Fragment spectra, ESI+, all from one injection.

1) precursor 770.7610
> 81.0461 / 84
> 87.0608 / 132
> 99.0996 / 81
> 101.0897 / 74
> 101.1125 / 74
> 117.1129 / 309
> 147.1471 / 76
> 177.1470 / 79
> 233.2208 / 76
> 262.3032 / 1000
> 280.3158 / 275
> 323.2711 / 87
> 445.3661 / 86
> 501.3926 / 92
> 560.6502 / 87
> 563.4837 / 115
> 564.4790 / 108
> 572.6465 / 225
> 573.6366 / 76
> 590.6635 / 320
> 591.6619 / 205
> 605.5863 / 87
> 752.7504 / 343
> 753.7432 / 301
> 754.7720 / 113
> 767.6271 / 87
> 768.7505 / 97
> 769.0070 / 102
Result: Losses from the precursor: H2O to 752.7504. Fragments with one fitting formula: 117.1129 C4H13N4+. RT 9.7 min.

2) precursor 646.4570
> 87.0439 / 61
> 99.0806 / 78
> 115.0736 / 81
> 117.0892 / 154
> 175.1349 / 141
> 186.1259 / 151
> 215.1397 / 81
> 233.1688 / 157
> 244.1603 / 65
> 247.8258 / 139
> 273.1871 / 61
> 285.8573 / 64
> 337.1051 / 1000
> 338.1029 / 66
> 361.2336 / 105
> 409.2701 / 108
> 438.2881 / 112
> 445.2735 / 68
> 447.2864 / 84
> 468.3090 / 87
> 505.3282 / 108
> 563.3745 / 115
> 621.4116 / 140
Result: Fragments with one fitting formula: 99.0806 C6H11O+, 87.0439 C4H7O2+. RT 9.7 min.

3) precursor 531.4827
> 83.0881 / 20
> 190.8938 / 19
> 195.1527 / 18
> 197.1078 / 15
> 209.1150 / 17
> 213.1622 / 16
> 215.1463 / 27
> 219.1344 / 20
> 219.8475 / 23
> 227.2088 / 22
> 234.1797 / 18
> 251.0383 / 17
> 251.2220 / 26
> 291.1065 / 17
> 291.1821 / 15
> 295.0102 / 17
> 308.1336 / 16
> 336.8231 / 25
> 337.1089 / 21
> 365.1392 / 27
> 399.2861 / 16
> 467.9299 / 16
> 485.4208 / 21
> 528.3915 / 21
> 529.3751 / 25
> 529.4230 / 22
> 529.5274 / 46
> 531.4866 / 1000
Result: Ion formula C32H64N2NaO2+; adduct and structure open. Another ion of the same compound would help confirm this. RT 9.7 min.

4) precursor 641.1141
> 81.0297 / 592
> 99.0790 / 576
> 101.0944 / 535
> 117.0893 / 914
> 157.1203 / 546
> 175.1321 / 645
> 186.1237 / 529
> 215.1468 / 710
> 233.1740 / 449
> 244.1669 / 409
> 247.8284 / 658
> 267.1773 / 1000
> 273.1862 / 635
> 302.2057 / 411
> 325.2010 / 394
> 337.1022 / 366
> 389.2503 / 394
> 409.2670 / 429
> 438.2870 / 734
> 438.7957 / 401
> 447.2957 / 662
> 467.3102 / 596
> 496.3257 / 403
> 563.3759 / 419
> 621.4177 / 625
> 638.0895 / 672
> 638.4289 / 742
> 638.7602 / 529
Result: Ion formula probably C30H25O16+. A better scan would help confirm this. Much of the strong signal is not assigned to this ion. RT 9.8 min.

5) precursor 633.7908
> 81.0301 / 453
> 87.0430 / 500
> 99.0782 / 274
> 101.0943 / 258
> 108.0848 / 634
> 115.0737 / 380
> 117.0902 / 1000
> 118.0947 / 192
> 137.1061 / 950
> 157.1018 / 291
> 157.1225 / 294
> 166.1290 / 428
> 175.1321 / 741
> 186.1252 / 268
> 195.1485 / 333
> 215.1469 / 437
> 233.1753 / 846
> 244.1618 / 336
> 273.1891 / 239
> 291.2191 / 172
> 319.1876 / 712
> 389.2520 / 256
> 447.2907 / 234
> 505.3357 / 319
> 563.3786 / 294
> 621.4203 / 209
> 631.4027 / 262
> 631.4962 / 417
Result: Fragments with one fitting formula: 157.1225 C9H17O2+, 157.1018 C12H13+, 87.0430 C4H7O2+. RT 9.8 min.

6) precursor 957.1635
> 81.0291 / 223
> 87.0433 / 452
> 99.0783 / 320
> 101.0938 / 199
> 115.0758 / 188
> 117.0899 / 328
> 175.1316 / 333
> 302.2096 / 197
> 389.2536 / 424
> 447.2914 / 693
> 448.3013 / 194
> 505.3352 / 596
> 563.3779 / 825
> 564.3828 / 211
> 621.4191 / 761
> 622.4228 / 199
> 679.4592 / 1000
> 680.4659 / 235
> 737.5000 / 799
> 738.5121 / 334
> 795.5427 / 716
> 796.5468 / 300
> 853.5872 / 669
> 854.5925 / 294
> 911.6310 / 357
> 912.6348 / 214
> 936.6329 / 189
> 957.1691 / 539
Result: Fragments with one fitting formula: 115.0758 C6H11O2+, 87.0433 C4H7O2+. RT 9.8 min.

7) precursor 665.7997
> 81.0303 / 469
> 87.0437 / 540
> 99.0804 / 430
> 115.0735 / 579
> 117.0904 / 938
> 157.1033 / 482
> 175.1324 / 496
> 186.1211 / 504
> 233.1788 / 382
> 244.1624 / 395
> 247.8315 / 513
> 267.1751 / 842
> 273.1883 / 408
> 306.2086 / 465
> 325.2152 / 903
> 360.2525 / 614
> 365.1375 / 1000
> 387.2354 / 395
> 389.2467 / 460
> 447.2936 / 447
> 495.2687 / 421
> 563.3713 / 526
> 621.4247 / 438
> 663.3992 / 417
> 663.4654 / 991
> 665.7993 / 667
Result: Reads as inorganic or metal-containing ion. A better scan would help confirm this. RT 9.9 min.

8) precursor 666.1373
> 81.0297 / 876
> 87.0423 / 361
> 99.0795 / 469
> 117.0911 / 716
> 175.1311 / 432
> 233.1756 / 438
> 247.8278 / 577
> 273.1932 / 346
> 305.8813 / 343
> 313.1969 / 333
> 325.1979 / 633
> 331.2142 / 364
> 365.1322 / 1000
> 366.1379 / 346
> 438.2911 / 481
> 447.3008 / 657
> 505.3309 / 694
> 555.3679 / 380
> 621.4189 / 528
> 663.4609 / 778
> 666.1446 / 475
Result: Reads as inorganic or metal-containing ion. A better scan would help confirm this. RT 9.9 min.

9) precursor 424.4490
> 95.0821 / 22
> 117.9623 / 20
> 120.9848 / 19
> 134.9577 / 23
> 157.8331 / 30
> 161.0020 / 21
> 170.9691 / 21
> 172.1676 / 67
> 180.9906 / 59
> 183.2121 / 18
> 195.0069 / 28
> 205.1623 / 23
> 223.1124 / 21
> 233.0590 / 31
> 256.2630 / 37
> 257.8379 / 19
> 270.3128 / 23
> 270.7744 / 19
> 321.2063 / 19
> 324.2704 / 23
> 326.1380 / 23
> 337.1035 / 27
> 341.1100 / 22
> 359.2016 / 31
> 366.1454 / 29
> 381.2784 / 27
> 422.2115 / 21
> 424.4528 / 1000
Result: Ion formula probably C28H58NO+. A better scan would help confirm this. RT 10.0 min.

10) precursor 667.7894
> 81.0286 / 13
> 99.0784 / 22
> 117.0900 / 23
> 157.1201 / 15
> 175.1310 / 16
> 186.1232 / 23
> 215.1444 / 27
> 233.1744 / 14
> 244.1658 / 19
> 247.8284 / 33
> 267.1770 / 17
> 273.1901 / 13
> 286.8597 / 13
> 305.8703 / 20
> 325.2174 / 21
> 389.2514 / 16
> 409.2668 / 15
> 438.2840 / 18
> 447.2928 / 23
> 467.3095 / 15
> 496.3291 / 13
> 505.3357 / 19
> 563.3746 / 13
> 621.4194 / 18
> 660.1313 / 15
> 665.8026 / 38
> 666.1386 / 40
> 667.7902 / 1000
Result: Reads as inorganic or metal-containing ion. A better scan would help confirm this. RT 10.1 min.

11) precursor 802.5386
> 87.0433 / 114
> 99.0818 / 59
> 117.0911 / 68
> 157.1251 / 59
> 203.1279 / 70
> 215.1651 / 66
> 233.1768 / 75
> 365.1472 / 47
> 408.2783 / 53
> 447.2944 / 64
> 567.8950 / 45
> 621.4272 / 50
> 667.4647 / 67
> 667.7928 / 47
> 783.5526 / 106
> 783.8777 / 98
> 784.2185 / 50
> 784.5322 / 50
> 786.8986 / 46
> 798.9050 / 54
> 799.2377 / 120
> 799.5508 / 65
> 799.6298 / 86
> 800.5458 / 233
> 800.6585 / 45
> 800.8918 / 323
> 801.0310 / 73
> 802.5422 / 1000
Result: Fragments with one fitting formula: 117.0911 C6H13O2+, 87.0433 C4H7O2+. RT 10.1 min.

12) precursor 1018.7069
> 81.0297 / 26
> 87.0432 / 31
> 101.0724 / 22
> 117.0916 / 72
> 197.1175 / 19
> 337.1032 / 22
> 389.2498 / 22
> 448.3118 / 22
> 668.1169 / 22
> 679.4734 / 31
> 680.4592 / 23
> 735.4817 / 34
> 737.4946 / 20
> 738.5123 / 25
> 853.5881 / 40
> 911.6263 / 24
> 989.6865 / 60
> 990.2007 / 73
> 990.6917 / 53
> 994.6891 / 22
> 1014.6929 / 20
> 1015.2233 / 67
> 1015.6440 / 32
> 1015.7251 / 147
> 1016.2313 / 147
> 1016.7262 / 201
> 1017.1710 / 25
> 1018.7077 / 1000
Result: Fragments with one fitting formula: 117.0916 C6H13O2+, 87.0432 C4H7O2+. RT 10.2 min.

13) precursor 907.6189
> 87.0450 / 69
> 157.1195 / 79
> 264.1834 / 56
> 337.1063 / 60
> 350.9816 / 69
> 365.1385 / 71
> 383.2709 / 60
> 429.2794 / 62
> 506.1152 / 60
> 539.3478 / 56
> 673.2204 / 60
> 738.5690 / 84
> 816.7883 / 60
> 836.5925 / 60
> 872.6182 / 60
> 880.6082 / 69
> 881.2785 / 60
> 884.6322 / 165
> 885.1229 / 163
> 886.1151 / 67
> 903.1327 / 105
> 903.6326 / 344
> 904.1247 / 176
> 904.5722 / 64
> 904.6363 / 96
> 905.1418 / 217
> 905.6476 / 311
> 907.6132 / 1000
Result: Losses from the precursor: HCN to 880.6082. RT 10.2 min.

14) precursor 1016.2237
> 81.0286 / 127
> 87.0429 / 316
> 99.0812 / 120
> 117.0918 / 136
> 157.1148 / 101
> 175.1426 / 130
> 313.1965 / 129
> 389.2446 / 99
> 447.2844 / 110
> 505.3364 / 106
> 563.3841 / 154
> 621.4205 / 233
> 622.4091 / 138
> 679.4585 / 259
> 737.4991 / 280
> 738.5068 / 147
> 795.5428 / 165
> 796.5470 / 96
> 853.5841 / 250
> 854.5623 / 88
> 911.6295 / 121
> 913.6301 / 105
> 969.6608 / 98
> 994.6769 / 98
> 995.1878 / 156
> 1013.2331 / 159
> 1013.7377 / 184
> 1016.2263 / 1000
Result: Fragments with one fitting formula: 117.0918 C6H13O2+, 99.0812 C6H11O+. RT 10.2 min.

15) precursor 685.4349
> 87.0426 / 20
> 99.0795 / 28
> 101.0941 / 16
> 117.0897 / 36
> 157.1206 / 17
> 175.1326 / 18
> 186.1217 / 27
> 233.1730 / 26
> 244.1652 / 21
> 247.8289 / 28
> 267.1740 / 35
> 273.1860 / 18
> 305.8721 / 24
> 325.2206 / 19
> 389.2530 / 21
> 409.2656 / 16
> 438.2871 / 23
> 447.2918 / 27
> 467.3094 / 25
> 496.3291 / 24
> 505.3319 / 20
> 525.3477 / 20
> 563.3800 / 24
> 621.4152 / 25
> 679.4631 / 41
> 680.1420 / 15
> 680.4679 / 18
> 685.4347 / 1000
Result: Ion formula probably C42H63NaO4P+. Another ion of the same compound would help confirm this. RT 10.3 min.

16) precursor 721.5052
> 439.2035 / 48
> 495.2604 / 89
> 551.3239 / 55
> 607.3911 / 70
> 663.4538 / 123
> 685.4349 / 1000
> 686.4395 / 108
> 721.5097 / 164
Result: Ion formula probably C44H70N2O4P+. Another ion of the same compound would help confirm this. Much of the strong signal is not assigned to this ion. RT 10.3 min.

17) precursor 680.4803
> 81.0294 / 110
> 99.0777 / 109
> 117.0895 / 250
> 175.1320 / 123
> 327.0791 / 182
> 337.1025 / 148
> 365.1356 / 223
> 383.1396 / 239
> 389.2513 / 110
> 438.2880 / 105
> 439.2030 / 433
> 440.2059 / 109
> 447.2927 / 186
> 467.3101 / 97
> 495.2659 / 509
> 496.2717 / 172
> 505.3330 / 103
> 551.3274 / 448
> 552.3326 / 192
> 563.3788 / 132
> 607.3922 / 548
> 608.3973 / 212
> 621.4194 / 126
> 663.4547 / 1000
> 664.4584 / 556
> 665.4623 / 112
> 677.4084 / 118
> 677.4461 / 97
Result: [M+NH4]+ of C42H63O4P, probably Tris(2,4-di-tert-butylphenyl)phosphate, CC(C)(C)c1ccc(OP(=O)(Oc2ccc(C(C)(C)C)cc2C(C)(C)C)Oc2ccc(C(C)(C)C)cc2C(C)(C)C)c(C(C)(C)C)c1. RT 10.3 min.
Fragment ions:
383.1396 = C22H24O4P+
438.2880 = C25H43O4P+•
439.2030 = C26H32O4P+
495.2659 = C30H40O4P+
551.3274 = C34H48O4P+
607.3922 = C38H56O4P+
663.4547 = C42H64O4P+
664.4584 = C42H65O4P+•
Ranked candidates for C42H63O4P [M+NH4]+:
0.79 Tris(2,4-di-tert-butylphenyl)phosphate, CC(C)(C)c1ccc(OP(=O)(Oc2ccc(C(C)(C)C)cc2C(C)(C)C)Oc2ccc(C(C)(C)C)cc2C(C)(C)C)c(C(C)(C)C)c1
0.21 none of these

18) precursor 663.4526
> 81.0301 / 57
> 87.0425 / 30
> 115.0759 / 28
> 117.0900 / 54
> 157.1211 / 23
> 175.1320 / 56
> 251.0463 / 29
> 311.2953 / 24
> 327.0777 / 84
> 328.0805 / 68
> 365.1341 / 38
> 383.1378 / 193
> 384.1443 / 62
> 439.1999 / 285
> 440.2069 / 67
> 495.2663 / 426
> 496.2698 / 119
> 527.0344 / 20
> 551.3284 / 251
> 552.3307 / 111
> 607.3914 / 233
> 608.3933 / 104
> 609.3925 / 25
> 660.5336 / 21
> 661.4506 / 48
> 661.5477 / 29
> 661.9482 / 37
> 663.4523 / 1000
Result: [M+H]+ of C42H63O4P, probably Tris(2,4-di-tert-butylphenyl)phosphate, CC(C)(C)c1ccc(OP(=O)(Oc2ccc(C(C)(C)C)cc2C(C)(C)C)Oc2ccc(C(C)(C)C)cc2C(C)(C)C)c(C(C)(C)C)c1. RT 10.3 min.

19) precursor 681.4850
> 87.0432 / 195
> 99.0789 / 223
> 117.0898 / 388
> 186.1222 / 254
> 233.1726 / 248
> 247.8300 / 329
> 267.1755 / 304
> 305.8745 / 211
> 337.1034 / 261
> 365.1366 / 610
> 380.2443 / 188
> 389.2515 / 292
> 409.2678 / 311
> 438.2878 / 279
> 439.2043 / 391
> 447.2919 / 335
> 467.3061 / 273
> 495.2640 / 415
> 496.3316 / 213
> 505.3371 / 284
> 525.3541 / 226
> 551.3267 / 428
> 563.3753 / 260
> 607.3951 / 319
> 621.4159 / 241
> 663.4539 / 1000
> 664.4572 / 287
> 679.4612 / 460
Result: Ion formula probably C42H67NO4P+. The selected precursor is its M+1 isotope peak. RT 10.3 min.

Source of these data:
Sample origin: Homo sapiens
MS platform: maXis
This injection: material: feces
Study: Danone fermentation study
Accession: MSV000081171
